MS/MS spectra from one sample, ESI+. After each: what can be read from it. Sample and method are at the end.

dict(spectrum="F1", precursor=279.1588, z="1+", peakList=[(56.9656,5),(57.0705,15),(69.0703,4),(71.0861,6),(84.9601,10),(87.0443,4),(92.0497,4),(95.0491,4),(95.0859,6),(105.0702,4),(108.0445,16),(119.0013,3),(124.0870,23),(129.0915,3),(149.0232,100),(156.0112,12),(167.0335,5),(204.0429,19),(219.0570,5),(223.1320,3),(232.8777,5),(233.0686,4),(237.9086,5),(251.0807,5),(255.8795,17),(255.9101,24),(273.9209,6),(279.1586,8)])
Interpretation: The ion is C16H23O4+. Elutes at 1.7 min.

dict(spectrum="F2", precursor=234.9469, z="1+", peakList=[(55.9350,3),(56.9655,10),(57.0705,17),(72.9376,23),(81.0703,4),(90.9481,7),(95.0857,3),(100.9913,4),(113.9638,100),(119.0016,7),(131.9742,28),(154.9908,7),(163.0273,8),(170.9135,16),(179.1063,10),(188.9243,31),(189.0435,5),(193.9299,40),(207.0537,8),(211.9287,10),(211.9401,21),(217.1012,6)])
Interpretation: Likely inorganic or metal-containing ion. Confidence 0.80. Elutes at 1.8 min.

dict(spectrum="F3", precursor=304.1749, z="1+", peakList=[(69.0341,11,"C4H5O+ (piece *C(=O)C(=C)C)"),(87.0444,4),(113.0599,100,"C6H9O2+ (piece *CCOC(=O)C(=C)C)"),(180.8873,8),(208.8829,18),(226.8934,15),(280.8657,12)])
Interpretation: Likely C=C(C)C(=O)OCCOCCOCCOC(=O)C(=C)C (C14H22O6, [M+NH4]+). Confidence 0.74. Elutes at 1.8 min.
Ranked candidates for C14H22O6 [M+NH4]+: 0.74 C=C(C)C(=O)OCCOCCOCCOC(=O)C(=C)C; 0.26 other

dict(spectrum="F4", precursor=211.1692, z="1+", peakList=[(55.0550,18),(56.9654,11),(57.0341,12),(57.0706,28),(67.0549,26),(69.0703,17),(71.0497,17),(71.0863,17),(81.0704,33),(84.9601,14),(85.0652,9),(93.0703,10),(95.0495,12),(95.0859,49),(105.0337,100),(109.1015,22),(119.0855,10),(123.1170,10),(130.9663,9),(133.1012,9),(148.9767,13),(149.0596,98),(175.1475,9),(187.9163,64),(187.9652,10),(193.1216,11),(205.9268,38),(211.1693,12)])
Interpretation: The ion is C13H23O2+. Elutes at 1.8 min.

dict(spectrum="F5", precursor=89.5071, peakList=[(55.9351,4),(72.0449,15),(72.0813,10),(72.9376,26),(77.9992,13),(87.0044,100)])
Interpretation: Not annotated. Elutes at 1.9 min.

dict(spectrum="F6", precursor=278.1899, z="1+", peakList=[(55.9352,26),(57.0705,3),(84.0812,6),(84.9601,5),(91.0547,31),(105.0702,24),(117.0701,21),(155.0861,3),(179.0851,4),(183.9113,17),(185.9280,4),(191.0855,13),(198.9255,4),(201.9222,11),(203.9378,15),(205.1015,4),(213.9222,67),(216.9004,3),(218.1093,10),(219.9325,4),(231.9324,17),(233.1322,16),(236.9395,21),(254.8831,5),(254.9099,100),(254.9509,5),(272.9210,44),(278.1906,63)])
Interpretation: The ion is C20H24N+. Much of the strong signal is not assigned to this ion. Elutes at 2.0 min.

dict(spectrum="F7", precursor=95.0859, z="1+", peakList=[(53.0393,5,"C4H5+ (C3H6 lost)"),(55.0549,22,"C4H7+ (C3H4 lost)"),(56.9654,8),(65.0392,5,"C5H5+ (C2H6 lost)"),(67.0548,96,"C5H7+ (C2H4 lost)"),(72.0284,23),(81.0336,5),(84.0154,6),(93.0703,13),(95.0859,100,"C7H11+ (precursor)")])
Interpretation: Tentative composition C7H11+. May be an in-source fragment. Confidence 0.90. Elutes at 2.0 min.

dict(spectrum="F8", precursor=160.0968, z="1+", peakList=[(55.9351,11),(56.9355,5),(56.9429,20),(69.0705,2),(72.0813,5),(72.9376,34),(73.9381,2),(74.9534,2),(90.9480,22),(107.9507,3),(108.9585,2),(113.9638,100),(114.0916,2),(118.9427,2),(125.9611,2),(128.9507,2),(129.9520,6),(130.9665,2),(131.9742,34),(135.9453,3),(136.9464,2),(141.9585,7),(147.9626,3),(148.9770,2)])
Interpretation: The ion is C7H14NO3+. Much of the strong signal is not assigned to this ion. Elutes at 2.0 min.

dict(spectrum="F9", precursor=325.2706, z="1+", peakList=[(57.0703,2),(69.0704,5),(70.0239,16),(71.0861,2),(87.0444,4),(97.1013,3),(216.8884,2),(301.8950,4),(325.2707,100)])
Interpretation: By mass alone: 97.1013 C7H13+, 87.0444 C4H7O2+, 71.0861 C5H11+, 69.0704 C5H9+, 57.0703 C4H9+. Elutes at 2.0 min.

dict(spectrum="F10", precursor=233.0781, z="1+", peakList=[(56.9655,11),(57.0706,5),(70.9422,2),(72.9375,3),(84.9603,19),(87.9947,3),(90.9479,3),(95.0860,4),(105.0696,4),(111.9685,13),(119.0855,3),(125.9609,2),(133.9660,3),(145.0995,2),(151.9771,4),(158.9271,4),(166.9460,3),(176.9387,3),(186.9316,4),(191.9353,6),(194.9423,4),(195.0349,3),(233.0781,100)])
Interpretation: The ion is C11H14NaO4+. This ion alone may not settle the call. Elutes at 2.1 min.

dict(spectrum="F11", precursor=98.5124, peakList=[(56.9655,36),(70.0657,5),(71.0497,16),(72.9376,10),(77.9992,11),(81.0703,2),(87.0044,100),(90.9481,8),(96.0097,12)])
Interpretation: No confident match or formula. Elutes at 2.2 min.

dict(spectrum="F12", precursor=316.2115, z="1+", peakList=[(57.0705,8,"C4H9+"),(67.0548,2,"C5H7+"),(81.0701,6,"C6H9+"),(84.0810,9,"C5H10N+"),(85.0653,14,"C5H9O+"),(99.0444,17,"C5H7O2+"),(102.0916,11,"C5H12NO+"),(105.0335,4,"C7H5O+"),(115.0390,13,"C5H7O3+"),(115.8370,2),(159.0650,29,"C7H11O4+"),(176.0923,12,"C7H14NO4+"),(216.1227,57,"C10H18NO4+"),(231.0219,4),(257.8752,2),(316.2108,100,"C16H30NO5+ (precursor)")])
Interpretation: [M+H]+ of C16H29NO5; best candidate, uncertain: COC(=O)CCC(=O)OCCN1C(C)(C)CC(O)CC1(C)C. Confidence 0.63. Elutes at 2.2 min.
Ranked candidates for C16H29NO5 [M+H]+: 0.63 COC(=O)CCC(=O)OCCN1C(C)(C)CC(O)CC1(C)C; 0.06 C=C(CC(=O)OC)OOCCN1C(C)(C)CC(O)CC1(C)C; 0.03 COC(=O)CCC(=O)OCCN1C(C)(C)CCC(O)C1(C)C; 0.28 other

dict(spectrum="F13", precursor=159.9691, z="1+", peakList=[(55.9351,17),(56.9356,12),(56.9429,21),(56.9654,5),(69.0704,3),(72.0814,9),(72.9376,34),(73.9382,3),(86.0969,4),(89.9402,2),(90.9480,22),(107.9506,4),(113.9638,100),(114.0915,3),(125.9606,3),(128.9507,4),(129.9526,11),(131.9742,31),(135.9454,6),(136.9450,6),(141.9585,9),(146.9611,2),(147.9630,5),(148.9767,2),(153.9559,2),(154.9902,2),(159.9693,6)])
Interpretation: Likely inorganic or metal-containing ion. Confidence 0.80. Elutes at 2.3 min.

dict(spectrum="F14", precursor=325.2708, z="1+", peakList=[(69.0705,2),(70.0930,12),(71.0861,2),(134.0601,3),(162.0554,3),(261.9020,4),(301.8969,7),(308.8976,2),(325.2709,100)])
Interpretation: By mass alone: 71.0861 C5H11+, 69.0705 C5H9+. Elutes at 2.7 min.

dict(spectrum="F15", precursor=398.1935, z="1+", peakList=[(60.0815,15,"C3H10N+"),(86.0969,40,"C5H12N+"),(95.0862,16,"C7H11+"),(95.0913,2),(104.1074,100,"C5H14NO+"),(124.9997,18,"C2H6O4P+"),(159.1027,2),(184.0733,85,"C5H15NO4P+"),(215.1278,3),(287.9064,2),(357.8555,3),(380.1835,5,"C16H31NO7P+ (H2O lost)"),(398.1932,50,"C16H33NO8P+ (precursor)")])
Interpretation: Tentatively the lipid LPC 8:1;O (C16H32NO8P, [M+H]+). Confidence 0.52. Elutes at 2.7 min.

dict(spectrum="F16", precursor=304.1750, z="1+", peakList=[(69.0341,9,"C4H5O+ (piece *C(=O)C(=C)C)"),(87.0446,2),(113.0599,100,"C6H9O2+ (piece *CCOC(=O)C(=C)C)"),(180.8873,8),(197.8905,2),(208.8832,13),(226.8929,13),(280.8684,9)])
Interpretation: Likely C=C(C)C(=O)OCCOCCOCCOC(=O)C(=C)C (C14H22O6, [M+NH4]+). Confidence 0.74. Elutes at 2.8 min.
Ranked candidates for C14H22O6 [M+NH4]+: 0.74 C=C(C)C(=O)OCCOCCOCCOC(=O)C(=C)C; 0.26 other

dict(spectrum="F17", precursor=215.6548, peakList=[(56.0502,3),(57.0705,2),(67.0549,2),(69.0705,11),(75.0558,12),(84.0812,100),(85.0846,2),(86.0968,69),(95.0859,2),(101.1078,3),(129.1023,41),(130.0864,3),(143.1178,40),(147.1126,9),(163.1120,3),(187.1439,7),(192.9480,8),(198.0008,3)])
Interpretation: Unknown. Elutes at 2.8 min.

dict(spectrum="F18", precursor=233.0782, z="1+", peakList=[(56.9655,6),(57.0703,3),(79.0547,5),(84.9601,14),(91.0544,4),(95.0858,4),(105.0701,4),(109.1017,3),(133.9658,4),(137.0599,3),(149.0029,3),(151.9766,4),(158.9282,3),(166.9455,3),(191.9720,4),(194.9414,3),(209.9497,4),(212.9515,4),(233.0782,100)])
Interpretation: The ion is C11H14NaO4+. This ion alone may not settle the call. Elutes at 2.8 min.

dict(spectrum="F19", precursor=497.1336, z="1+", peakList=[(58.9957,7,"C2H3S+"),(76.0220,65,"C2H6NS+"),(84.0448,30,"C4H6NO+"),(116.0166,6,"C4H6NOS+"),(120.0445,7,"C7H6NO+"),(130.0499,100,"C5H8NO3+"),(142.0323,7,"C6H8NOS+"),(148.0391,52,"C8H6NO2+"),(162.0219,7,"C5H8NO3S+"),(162.0360,2),(170.0270,6,"C7H8NO2S+"),(172.0604,20,"C7H10NO4+"),(179.0486,14),(189.0328,23,"C6H9N2O3S+"),(229.0641,7,"C9H13N2O3S+"),(247.0746,15,"C9H15N2O4S+"),(257.0588,3),(275.0691,75,"C10H15N2O5S+"),(350.1009,22),(378.1080,4),(422.1006,3),(479.2445,5)])
Interpretation: Ion C20H25N4O9S+, likely [M+H]+ of C20H24N4O9S; structure open. Confidence 0.81. Elutes at 3.2 min.

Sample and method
MS platform: Q Exactive
Run type: pooled QC
Method: polar C18, positive mode, Q Exactive
Dataset: Carnitine Blood Plasma Acute and Chronic Stage - Positive Mode
MassIVE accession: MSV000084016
